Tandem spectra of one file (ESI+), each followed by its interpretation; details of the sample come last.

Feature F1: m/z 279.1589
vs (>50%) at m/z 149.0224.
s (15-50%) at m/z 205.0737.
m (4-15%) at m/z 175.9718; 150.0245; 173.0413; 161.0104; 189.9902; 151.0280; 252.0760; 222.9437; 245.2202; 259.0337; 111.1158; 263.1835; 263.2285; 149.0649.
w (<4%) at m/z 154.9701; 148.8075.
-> Likely formula C16H22O4 ([M+H]+, ion C16H23O4+). Estimated probability 0.81. tR 20 s.
Ranked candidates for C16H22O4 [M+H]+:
  Dibutyl phthalate, CCCCOC(=O)c1ccccc1C(=O)OCCCC (0.11)
  not listed (0.89)
Assigned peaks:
  111.1158 C8H15+
  149.0224 C8H5O3+

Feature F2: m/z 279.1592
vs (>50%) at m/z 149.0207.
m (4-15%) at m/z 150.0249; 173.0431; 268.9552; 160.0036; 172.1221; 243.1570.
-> Likely formula C16H22O4 ([M+H]+, ion C16H23O4+). Much of the strong signal is not assigned to this ion. tR 57 s.

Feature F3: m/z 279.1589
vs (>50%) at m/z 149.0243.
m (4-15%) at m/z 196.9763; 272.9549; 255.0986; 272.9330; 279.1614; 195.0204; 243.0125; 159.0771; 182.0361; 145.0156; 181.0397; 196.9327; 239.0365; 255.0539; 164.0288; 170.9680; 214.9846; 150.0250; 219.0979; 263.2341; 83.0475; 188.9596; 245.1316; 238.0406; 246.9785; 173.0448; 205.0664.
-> Likely formula C16H22O4 ([M+H]+, ion C16H23O4+). Likely class: Benzene and substituted derivatives. Estimated probability 0.79. tR 112 s.
Assigned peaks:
  149.0243 C8H5O3+
  279.1614 C16H23O4+ (precursor)

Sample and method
Instrument: maXis
Sample metadata: run type: blank
Dataset: CalTech murine model autism study
